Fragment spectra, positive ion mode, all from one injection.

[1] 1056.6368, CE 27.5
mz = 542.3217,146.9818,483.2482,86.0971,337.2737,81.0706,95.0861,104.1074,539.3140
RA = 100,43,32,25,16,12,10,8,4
Fragments with one fitting formula: 104.1074 C5H14NO+, 95.0861 C7H11+, 86.0971 C5H12N+.

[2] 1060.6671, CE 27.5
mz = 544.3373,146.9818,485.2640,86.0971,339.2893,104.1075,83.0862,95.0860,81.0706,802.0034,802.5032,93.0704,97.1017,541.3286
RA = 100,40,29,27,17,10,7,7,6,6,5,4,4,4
Fragments with one fitting formula: 104.1075 C5H14NO+, 95.0860 C7H11+, 86.0971 C5H12N+.

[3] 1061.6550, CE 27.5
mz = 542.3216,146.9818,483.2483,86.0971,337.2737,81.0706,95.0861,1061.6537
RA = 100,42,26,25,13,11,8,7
assignment = -,C2H5NaO4P+,-,C5H12N+,C21H37O3+,C6H9+,C7H11+,C52H100N2NaO14P2+ precursor
Ion formula C52H100N2NaO14P2+; adduct and structure open. Estimated probability 0.90.

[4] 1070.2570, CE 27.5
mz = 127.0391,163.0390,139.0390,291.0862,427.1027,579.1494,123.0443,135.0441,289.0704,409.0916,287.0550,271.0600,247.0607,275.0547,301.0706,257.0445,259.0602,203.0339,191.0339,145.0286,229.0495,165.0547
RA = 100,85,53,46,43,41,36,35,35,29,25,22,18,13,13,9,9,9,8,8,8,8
assignment = C6H7O3+,C9H7O3+,C7H7O3+,C15H15O6+,C22H19O9+,-,C7H7O2+,C8H7O2+,C15H13O6+,C22H17O8+,C15H11O6+,C15H11O5+,C13H11O5+,C14H11O6+,C16H13O6+,C14H9O5+,C14H11O5+,C11H7O4+,C10H7O4+,C9H5O2+,C13H9O4+,C9H9O3+
Ion formula probably C52H48NO24+. Estimated probability 0.69.

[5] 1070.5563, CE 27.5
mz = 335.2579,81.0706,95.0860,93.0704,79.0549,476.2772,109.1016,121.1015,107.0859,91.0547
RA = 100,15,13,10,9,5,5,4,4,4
Fragments with one fitting formula: 109.1016 C8H13+, 95.0860 C7H11+, 93.0704 C7H9+.

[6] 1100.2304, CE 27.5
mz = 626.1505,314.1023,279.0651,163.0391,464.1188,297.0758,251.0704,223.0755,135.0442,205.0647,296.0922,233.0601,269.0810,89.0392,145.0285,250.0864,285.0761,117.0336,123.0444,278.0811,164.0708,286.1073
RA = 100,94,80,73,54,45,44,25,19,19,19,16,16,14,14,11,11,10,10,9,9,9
Fragments with one fitting formula: 123.0444 C7H7O2+, 89.0392 C7H5+.

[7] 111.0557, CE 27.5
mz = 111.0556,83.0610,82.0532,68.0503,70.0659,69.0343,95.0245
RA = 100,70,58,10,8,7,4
assignment = C5H7N2O+ precursor,C4H7N2+,-,C4H6N+,-,C4H5O+,C4H3N2O+
Likely Imidazole-4-acetaldehyde, O=CCc1c[nH]cn1 (C5H6N2O, [M+H]+). Likely class: Azoles. Estimated probability 0.72.
Ranked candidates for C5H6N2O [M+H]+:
  0.72 Imidazole-4-acetaldehyde, O=CCc1c[nH]cn1
  0.28 other

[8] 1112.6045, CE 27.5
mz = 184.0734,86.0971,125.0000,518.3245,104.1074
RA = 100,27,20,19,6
Fragments with one fitting formula: 104.1074 C5H14NO+, 86.0971 C5H12N+.

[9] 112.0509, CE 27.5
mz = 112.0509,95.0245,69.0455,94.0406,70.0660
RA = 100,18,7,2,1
assignment = C4H6N3O+ precursor,C4H3N2O+,C3H5N2+,C4H4N3+,-
Likely Cytosine, N=c1ccnc(O)[nH]1 (C4H5N3O, [M+H]+). Estimated probability 0.81.
Ranked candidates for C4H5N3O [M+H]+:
  0.81 Cytosine, N=c1ccnc(O)[nH]1
  0.19 other

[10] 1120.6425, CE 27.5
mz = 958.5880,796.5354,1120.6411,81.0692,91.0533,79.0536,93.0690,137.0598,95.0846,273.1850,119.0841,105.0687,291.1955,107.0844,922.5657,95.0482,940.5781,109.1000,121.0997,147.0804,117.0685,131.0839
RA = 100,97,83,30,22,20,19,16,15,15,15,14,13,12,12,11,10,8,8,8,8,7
assignment = C53H84NO14+,C47H74NO9+,C59H94NO19+ precursor,C6H9+,-,C6H7+,-,C8H9O2+,-,C18H25O2+,-,-,C18H27O3+,-,C50H82O15+•,-,C53H82NO13+,-,-,C10H11O+,-,-
Ion formula probably C59H94NO19+. Estimated probability 0.61.
Ranked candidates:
  0.15 COC1CC(CC(C)C2CC(=O)C(C)C=C(C)C(O)C(OC)C(=O)C(C)CC(C)C=CC=CC=C(C)C(OCC3OC(CO)C(O)C(O)C3O)CC3CCC(C)C(O)(O3)C(=O)C(=O)N3CCCCC3C(=O)O2)CCC1OCCO as [M+H]+
  0.07 spongiastatin 7, C=CC=CC(O)CC(=C)CC1OC2C(C)C(OC(=O)CC3CC(O)CC4(CC(C)(O)CC(C=C5COC(C(C)C(=O)CC6CC(OC)CC7(CC(O)CC(C=CCCCC8OC(O)(CC(O)C8C)C2O)O7)O6)C5C)O4)O3)C1O as [M+NH4]+
  0.78 other

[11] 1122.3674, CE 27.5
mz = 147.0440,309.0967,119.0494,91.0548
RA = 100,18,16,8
assignment = C9H7O2+,C15H17O7+,C8H7O+,C7H7+
Ion C51H64NO27+, likely [M+NH4]+ of C51H60O27; structure open. Estimated probability 0.74.
Ranked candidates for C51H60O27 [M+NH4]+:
  0.12 CC(=O)OCC1OC(OC2C(OC(=O)C=Cc3ccc(O)cc3)C(CO)OC(OC3(COC(=O)C=Cc4ccc(O)cc4)OC(CO)C(O)C3OC(=O)c3ccccc3)C2OC2OC(CO)C(O)C(O)C2O)C(O)C(O)C1O
  0.04 CC(=O)OCC1OC(OC2C(OC(=O)C=Cc3ccc(O)cc3)C(COC(C)=O)OC(OC3(COC(=O)c4ccccc4)OC(CO)C(O)C3OC(=O)c3ccccc3)C2OC2OC(CO)C(O)C(O)C2O)C(O)C(O)C1O
  0.84 other

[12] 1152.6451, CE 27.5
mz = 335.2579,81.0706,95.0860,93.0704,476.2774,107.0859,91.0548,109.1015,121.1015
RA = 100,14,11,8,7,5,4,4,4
Fragments with one fitting formula: 95.0860 C7H11+, 93.0704 C7H9+.

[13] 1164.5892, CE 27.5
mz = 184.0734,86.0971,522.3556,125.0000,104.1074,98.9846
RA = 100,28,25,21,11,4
Fragments with one fitting formula: 104.1074 C5H14NO+, 86.0971 C5H12N+.

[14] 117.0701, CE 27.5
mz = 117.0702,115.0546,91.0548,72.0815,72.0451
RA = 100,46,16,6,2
Ion formula C9H9+; adduct and structure open.

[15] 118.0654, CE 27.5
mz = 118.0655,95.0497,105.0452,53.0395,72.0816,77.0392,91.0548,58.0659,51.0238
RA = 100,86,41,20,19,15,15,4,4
Ion formula C8H8N+; adduct and structure open.

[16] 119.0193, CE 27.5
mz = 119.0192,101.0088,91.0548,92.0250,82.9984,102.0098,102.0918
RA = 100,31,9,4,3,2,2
Precursor loses H2O to 101.0088, 2 H2O to 82.9984.

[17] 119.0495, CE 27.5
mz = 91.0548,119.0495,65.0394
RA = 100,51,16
assignment = C7H7+,C8H7O+ precursor,C5H5+
Ion formula C8H7O+; adduct and structure open. Estimated probability 1.00.
Ranked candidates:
  0.30 Phenylacetic acid, O=C(O)Cc1ccccc1 as [M+H-H2O]+
  0.04 4-ethenylidenecyclohexa-2,5-dien-1-one, C=C=C1C=CC(=O)C=C1 as [M+H]+
  0.66 other

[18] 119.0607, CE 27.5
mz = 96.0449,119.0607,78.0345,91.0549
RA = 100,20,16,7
Ion formula C7H7N2+; adduct and structure open. Much of the strong signal is not assigned to this ion.

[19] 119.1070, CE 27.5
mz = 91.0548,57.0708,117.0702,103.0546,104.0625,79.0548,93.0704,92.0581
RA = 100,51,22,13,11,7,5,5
Ion C6H15O2+, likely [M+H]+ of C6H14O2; structure open.

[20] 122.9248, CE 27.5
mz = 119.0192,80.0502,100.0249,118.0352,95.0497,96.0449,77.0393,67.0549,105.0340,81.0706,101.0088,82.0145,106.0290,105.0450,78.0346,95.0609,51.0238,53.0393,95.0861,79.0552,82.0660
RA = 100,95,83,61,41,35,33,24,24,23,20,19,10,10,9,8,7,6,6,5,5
Not annotated.

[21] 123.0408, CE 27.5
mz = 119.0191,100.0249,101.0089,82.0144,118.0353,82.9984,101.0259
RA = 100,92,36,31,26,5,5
Likely magnesium adduct ion: MgC4H7N2O+. Estimated probability 0.82.

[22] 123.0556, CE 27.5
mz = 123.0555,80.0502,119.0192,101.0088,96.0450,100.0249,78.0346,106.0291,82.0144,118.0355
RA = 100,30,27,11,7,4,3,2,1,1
Likely Nicotinamide, NC(=O)c1cccnc1 (C6H6N2O, [M+H]+).

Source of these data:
Source given for the study: Sagittaria trifolia
Instrument: Q Exactive
Dataset: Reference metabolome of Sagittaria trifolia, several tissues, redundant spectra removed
